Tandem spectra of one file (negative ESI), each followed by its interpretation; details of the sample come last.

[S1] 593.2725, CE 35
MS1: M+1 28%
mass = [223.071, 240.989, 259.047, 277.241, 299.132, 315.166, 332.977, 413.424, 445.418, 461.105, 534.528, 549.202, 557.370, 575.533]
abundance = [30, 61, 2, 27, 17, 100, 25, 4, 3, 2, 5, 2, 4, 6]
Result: Best ion formula, uncertain: C27H46O12P-. A better scan would help confirm this. Eluted at 4956 s.

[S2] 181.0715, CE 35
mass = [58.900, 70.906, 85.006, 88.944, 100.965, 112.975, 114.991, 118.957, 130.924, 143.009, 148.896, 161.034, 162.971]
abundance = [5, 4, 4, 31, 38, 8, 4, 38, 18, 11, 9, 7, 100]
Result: Best ion formula, uncertain: C6H13O6-. Some main peaks are unassigned, so the spectrum may be mixed. Eluted at 4956 s.

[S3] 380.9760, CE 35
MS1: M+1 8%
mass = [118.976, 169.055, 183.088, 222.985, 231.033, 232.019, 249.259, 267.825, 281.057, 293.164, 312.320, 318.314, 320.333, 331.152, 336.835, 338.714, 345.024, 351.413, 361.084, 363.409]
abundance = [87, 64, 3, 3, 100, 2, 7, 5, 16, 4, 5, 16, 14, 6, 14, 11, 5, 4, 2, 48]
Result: Candidate ion formulas, none certain: C14H11BrClN4O2- (39% of fragment height). Eluted at 4960 s.

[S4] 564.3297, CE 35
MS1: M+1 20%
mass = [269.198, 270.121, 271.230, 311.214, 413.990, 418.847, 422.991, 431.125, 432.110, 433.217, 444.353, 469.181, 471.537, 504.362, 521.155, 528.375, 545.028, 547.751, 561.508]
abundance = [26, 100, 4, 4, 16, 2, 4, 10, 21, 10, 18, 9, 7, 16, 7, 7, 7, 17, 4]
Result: The ion is C27H51NO9P-. A better scan would help confirm this. Eluted at 4970 s.

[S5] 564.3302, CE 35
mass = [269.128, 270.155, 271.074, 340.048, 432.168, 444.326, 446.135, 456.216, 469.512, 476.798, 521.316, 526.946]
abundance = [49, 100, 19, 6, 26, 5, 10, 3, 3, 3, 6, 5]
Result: Best ion formula, uncertain: C27H51NO9P-. A better scan would help confirm this. Eluted at 4973 s.

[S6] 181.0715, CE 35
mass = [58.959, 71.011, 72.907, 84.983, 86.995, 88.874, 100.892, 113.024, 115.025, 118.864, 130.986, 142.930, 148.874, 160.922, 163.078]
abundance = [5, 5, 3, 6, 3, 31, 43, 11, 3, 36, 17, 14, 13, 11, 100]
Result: Best ion formula, uncertain: C6H13O6-. Some main peaks are unassigned, so the spectrum may be mixed. The spectrum may be mixed. Eluted at 4980 s.

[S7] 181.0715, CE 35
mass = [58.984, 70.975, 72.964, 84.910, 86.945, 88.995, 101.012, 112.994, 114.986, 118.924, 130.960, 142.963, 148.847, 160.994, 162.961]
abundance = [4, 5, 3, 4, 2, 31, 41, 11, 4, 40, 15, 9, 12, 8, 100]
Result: Best ion formula, uncertain: C6H13O6-. A better scan would help confirm this. Some main peaks are unassigned, so the spectrum may be mixed. Eluted at 4984 s.

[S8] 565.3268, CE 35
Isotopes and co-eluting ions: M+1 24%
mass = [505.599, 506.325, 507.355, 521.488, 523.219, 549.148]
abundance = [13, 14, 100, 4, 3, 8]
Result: Candidate ion formulas, none certain: C25H49N4O8S- (45% of fragment height). Eluted at 4991 s.

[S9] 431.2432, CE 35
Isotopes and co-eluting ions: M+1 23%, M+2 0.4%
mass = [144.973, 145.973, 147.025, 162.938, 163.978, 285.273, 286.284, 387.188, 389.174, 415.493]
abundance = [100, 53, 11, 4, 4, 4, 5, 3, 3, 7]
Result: Best ion formula, uncertain: C25H35O6-. A better scan would help confirm this. Some main peaks are unassigned, so the spectrum may be mixed. Eluted at 4992 s.

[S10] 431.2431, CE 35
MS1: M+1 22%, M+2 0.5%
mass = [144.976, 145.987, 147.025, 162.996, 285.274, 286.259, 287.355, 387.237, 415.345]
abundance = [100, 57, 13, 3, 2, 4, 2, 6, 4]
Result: Best ion formula, uncertain: C25H35O6-. A better scan would help confirm this. Some main peaks are unassigned, so the spectrum may be mixed. Eluted at 4993 s.

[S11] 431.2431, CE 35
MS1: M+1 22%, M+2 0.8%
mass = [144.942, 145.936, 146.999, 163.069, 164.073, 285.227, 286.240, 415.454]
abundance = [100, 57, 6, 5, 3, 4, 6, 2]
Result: Best ion formula, uncertain: C25H35O6-. A better scan would help confirm this. Some main peaks are unassigned, so the spectrum may be mixed. Eluted at 4996 s.

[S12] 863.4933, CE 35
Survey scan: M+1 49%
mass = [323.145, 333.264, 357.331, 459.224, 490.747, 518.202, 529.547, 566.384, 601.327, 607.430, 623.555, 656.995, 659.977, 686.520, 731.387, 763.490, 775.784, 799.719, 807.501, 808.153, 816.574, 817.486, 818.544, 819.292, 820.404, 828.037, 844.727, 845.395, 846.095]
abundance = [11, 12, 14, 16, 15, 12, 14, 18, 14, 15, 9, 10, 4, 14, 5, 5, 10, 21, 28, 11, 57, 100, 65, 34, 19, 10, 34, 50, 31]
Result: Best ion formula, uncertain: C43H76O15P-. Some main peaks are unassigned, so the spectrum may be mixed. Eluted at 4998 s.

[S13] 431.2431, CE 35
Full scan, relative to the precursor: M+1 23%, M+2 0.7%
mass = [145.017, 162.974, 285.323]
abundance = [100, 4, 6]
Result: Best ion formula, uncertain: C25H35O6-. A better scan would help confirm this. Some main peaks are unassigned, so the spectrum may be mixed. Eluted at 5001 s.

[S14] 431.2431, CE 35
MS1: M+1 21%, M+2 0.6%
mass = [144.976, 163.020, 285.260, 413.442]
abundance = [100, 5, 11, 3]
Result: Best ion formula, uncertain: C25H35O6-. A better scan would help confirm this. Some main peaks are unassigned, so the spectrum may be mixed. Eluted at 5003 s.

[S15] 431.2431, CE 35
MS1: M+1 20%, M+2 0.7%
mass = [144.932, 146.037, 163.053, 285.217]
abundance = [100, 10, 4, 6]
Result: Best ion formula, uncertain: C25H35O6-. A better scan would help confirm this. Some main peaks are unassigned, so the spectrum may be mixed. Eluted at 5005 s.

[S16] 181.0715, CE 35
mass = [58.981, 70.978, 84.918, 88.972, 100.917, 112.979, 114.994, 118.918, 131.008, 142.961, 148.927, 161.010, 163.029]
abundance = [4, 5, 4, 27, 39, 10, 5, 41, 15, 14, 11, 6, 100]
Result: Best ion formula, uncertain: C6H13O6-. A better scan would help confirm this. Some main peaks are unassigned, so the spectrum may be mixed. The spectrum may be mixed. Eluted at 5006 s.

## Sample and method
Listed for the study as a whole: Petroselinum crispum, blank sample
Instrument: LTQ-FT (Thermo Fisher Scientific)
Run details: tissue: shoot; cultivar: Paramount; organism: Petroselinum crispum; treatment: cultivation shelf grown, 15N labeled
Study: LC-MS analysis of parsley
